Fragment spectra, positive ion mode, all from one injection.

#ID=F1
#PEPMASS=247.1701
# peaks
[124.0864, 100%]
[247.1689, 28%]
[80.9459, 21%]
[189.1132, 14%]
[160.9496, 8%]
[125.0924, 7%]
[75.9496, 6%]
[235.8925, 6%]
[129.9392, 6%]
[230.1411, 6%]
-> Best ion formula, uncertain: C16H23O2+. This scan alone may not settle the call. Confidence 0.88. Retention 412 s.

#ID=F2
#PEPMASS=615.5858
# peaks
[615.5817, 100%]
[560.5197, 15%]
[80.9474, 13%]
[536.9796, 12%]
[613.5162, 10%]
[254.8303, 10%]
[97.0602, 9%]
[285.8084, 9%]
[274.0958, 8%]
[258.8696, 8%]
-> Best ion formula, uncertain: C38H76N2NaO2+. Another ion of the same compound would help confirm this. Retention 371 s.

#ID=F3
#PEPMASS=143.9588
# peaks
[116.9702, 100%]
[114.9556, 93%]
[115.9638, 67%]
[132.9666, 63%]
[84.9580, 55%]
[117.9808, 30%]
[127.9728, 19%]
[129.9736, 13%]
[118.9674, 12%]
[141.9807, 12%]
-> Reads as inorganic or metal-containing ion. Confidence 0.80. Retention 450 s.

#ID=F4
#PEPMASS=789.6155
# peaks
[184.0725, 100%] C5H15NO4P+
[786.6054, 22%]
[789.6267, 10%]
[550.8808, 7%]
[370.8062, 7%]
[410.7638, 7%]
[385.1827, 6%]
[216.9144, 6%]
[338.7961, 6%]
[479.3698, 6%]
-> Best ion formula, uncertain: C43H86N2O8P+. Retention 393 s.

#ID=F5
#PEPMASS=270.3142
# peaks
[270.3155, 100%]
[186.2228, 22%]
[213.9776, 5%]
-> Composition C18H40N+; not identified further. This scan alone may not settle the call. Retention 423 s.

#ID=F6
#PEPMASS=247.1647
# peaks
[124.0866, 100%] C6H10N3+ (loss of C6H9N3)
[247.1662, 34%] C12H19N6+ precursor
[125.0884, 16%]
[165.1148, 15%]
[80.9456, 12%]
[97.0084, 6%]
[123.0844, 6%]
[191.0287, 5%]
[126.0857, 5%]
[207.1445, 4%]
-> Best ion formula, uncertain: C12H19N6+. This scan alone may not settle the call. Confidence 0.90. Retention 442 s.

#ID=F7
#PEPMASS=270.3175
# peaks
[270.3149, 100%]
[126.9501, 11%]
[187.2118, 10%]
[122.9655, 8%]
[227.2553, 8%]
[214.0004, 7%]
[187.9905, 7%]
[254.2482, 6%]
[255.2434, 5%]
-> Composition C18H40N+; not identified further. This scan alone may not settle the call. Retention 415 s.

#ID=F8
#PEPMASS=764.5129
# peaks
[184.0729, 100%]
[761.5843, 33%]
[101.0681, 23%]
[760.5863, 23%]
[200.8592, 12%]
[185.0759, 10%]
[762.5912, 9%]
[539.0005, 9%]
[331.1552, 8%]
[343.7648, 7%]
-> Best ion formula, uncertain: C43H75NO8P+. This scan alone may not settle the call. Retention 375 s.

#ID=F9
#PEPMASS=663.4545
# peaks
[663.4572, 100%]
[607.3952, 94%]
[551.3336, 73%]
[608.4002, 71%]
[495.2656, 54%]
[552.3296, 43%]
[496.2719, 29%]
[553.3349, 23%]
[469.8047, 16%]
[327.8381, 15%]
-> Tentatively Tris(2,4-di-tert-butylphenyl)phosphate, CC(C)(C)c1ccc(OP(=O)(Oc2ccc(C(C)(C)C)cc2C(C)(C)C)Oc2ccc(C(C)(C)C)cc2C(C)(C)C)c(C(C)(C)C)c1 (C42H63O4P, [M+H]+). Retention 374 s.

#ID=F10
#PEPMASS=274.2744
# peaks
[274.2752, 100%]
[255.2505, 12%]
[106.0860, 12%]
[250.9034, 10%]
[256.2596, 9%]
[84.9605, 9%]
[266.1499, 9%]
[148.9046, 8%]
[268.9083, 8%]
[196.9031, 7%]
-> Best ion formula, uncertain: C16H36NO2+. Retention 450 s.

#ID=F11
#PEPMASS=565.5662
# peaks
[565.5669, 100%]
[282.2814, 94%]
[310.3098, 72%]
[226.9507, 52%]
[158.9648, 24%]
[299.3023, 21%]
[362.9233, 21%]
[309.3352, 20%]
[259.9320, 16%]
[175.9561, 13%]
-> Best ion formula, uncertain: C36H73N2O2+. Retention 446 s.

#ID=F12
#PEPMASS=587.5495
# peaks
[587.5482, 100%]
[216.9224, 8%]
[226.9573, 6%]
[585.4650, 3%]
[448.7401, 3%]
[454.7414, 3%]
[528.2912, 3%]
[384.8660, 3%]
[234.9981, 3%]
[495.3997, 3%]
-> Composition C36H72N2NaO2+; not identified further. Another ion of the same compound would help confirm this. Retention 445 s.

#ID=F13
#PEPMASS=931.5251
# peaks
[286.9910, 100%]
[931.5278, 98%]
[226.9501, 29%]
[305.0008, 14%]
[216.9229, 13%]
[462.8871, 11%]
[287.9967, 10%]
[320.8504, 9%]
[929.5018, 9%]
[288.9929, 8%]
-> Tentatively the lipid PI 40:7 (C49H81O13P, [M+Na]+). This scan alone may not settle the call. Confidence 0.66. Retention 447 s.

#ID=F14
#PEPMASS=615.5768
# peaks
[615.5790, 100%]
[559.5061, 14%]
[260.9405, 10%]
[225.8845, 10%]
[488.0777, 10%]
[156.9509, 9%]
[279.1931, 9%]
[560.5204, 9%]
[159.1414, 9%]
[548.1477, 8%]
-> Composition C38H76N2NaO2+; not identified further. Another ion of the same compound would help confirm this. Retention 373 s.

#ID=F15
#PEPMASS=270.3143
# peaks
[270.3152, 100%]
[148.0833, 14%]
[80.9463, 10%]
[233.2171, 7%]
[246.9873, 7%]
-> Best ion formula, uncertain: C18H40N+. This scan alone may not settle the call. Retention 397 s.

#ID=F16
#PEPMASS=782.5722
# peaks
[184.0737, 100%]
[782.5681, 38%] C44H81NO8P+ precursor
[780.5456, 18%]
[723.4864, 16%] C41H72O8P+ (loss of C3H9N)
[578.5237, 14%]
[577.5150, 14%] C37H69O4+
[130.1015, 11%]
[619.5266, 11%] C39H71O5+ (loss of C5H10NO3P)
[361.2635, 11%]
[579.5450, 10%] C41H71O+
-> Tentatively the lipid PC 36:4 (C44H80NO8P, [M+H]+). Confidence 0.65. Retention 370 s.

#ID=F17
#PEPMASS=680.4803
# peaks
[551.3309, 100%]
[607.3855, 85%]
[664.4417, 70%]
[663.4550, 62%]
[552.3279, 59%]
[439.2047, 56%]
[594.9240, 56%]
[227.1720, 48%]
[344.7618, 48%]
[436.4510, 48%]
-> Best ion formula, uncertain: C42H67NO4P+. This scan alone may not settle the call. Retention 375 s.

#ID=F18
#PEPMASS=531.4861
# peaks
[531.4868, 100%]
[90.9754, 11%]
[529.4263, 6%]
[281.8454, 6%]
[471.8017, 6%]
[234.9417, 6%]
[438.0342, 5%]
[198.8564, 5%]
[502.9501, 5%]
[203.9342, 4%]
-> Composition C32H64N2NaO2+; not identified further. Another ion of the same compound would help confirm this. Retention 424 s.

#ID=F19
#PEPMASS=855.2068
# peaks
[855.2037, 100%] C42H40NaO18+ precursor
[357.0642, 22%]
[297.0886, 17%]
[355.0714, 13%]
[371.0956, 13%]
[853.5088, 12%]
[356.0685, 11%]
[90.9769, 10%] C3NaO2+
[431.0765, 10%]
[300.0682, 9%]
-> Best ion formula, uncertain: C42H40NaO18+. This scan alone may not settle the call. Confidence 0.74. Retention 408 s.

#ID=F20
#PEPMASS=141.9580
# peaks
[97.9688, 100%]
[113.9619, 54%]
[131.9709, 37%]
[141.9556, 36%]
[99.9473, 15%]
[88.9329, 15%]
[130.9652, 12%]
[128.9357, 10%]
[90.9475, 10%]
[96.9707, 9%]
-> Reads as inorganic or metal-containing ion. Confidence 0.80. Retention 455 s.

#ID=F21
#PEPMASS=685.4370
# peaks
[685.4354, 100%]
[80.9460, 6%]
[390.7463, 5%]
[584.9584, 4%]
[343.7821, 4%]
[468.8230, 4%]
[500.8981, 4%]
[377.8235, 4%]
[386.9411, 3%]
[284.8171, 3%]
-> Composition C42H63NaO4P+; not identified further. Another ion of the same compound would help confirm this. Retention 373 s.

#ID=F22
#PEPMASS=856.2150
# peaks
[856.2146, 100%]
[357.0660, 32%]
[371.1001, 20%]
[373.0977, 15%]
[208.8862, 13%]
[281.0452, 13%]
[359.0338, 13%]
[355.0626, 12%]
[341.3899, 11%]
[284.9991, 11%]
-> Best ion formula, uncertain: C42H40NaO18+. The selected precursor is its M+1 isotope peak. Confidence 0.58. Retention 406 s.

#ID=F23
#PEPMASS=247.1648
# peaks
[124.0863, 100%] C6H10N3+ (loss of C6H9N3)
[247.1625, 17%]
[80.9475, 16%]
[125.0937, 8%]
[124.0657, 7%]
[107.9661, 5%]
[90.9751, 4%]
[129.9385, 4%]
[149.0835, 4%]
[148.0841, 4%]
-> Best ion formula, uncertain: C12H19N6+. This scan alone may not settle the call. Confidence 0.79. Retention 396 s.

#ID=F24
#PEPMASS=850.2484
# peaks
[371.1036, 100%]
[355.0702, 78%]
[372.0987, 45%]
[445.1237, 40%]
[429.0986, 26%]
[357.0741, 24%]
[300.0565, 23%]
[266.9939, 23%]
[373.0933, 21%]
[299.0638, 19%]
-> Reads as siloxane background ion. This scan alone may not settle the call. Confidence 0.93. Retention 406 s.

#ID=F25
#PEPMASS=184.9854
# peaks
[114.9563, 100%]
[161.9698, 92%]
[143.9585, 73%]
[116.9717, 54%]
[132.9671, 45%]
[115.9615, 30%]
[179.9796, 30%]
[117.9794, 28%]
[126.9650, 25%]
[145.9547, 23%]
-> Reads as inorganic or metal-containing ion. Confidence 0.80. Retention 450 s.

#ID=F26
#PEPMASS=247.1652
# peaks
[124.0855, 100%] C6H10N3+ (loss of C6H9N3)
[206.1343, 16%]
[165.1149, 13%]
[247.1626, 12%] C12H19N6+ precursor
[106.0869, 12%]
[80.9489, 7%]
[212.8557, 6%]
[183.9700, 5%]
[218.8732, 4%]
-> Best ion formula, uncertain: C12H19N6+. This scan alone may not settle the call. Confidence 0.90. Retention 365 s.

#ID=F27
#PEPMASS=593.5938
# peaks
[310.3105, 100%] C20H40NO+
[593.5992, 41%] C38H77N2O2+ precursor
[327.3422, 29%]
[311.3117, 19%]
[258.8269, 11%]
[463.7924, 10%]
[590.3518, 10%]
[256.8194, 9%]
[216.9262, 9%]
[571.2601, 9%]
-> Best ion formula, uncertain: C38H77N2O2+. Confidence 0.58. Retention 370 s.
Ranked candidates for C38H76N2O2 [M+H]+: CCCCCCCCCCCCCCCCCC(=O)NCCNC(=O)CCCCCCCCCCCCCCCCC (0.44); CC(C)CCCCCCCCCCCCCCC(=O)NCCNC(=O)CCCCCCCCCCCCCCC(C)C (0.04); not listed (0.52)

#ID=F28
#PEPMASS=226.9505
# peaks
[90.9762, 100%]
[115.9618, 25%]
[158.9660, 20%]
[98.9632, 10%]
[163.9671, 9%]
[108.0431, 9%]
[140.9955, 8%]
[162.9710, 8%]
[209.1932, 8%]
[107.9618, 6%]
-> Likely salt cluster ion: C3HO4F3Na3+. This scan alone may not settle the call. Confidence 0.95. Retention 445 s.

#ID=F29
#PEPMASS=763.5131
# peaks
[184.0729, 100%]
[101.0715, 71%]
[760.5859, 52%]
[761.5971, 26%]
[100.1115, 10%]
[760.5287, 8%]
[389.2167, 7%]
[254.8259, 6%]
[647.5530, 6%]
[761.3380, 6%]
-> Small ions: 101.0715 C4H9N2O+, 100.1115 C6H14N+. Retention 379 s.

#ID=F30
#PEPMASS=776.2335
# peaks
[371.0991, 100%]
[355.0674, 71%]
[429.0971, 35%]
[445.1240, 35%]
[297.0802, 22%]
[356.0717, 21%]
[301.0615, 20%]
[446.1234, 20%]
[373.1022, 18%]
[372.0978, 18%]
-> Reads as siloxane background ion. This scan alone may not settle the call. Confidence 0.93. Retention 384 s.

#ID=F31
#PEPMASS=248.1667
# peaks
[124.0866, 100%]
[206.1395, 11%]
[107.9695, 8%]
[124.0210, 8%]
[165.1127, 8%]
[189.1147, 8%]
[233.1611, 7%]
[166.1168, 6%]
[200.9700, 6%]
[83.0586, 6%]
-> Formula candidates: C15H22NO2+ (score 0.22, explains 34%). Retention 428 s.

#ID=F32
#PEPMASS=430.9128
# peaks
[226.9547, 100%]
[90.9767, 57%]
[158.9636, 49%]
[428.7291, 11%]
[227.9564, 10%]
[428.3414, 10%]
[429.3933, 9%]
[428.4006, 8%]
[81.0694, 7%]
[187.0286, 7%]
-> Reads as inorganic or metal-containing ion. Confidence 0.80. Retention 449 s.

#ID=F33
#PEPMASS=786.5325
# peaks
[184.0726, 100%] C5H15NO4P+
[124.0849, 14%]
[249.1077, 4%]
[599.4963, 4%]
[129.9939, 4%]
[146.9813, 4%]
[184.8863, 4%]
[130.0958, 3%]
[122.0310, 3%]
[647.6117, 3%]
-> C42H77NO10P+; most likely C42H76NO10P as [M+H]+. No structure assigned. Class: Glycerophospholipids. This scan alone may not settle the call. Confidence 0.70. Retention 378 s.

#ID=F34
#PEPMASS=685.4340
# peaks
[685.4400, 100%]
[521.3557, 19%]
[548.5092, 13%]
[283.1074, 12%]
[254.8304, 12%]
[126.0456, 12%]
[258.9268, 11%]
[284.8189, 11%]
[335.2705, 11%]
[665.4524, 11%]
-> Composition C42H63NaO4P+; not identified further. Another ion of the same compound would help confirm this. Retention 426 s.

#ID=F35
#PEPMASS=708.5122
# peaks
[663.4505, 100%] C35H68O9P+ (loss of C2H7N)
[708.5161, 69%] C37H75NO9P+ precursor
[664.4517, 63%] C34H67NO9P+ (loss of C3H8)
[607.3828, 36%]
[439.2028, 27%] C19H36O9P+
[216.9222, 21%]
[705.5267, 19%]
[551.3303, 17%] C27H52O9P+ (loss of C10H23N)
[495.2708, 17%] C23H44O9P+
[665.4628, 15%]
-> Best ion formula, uncertain: C37H75NO9P+. Class: Glycerophospholipids. This scan alone may not settle the call. Confidence 0.70. Retention 378 s.

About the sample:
Mass spectrometer: maXis
This injection: run type: blank
Data set: DrugMetabolism
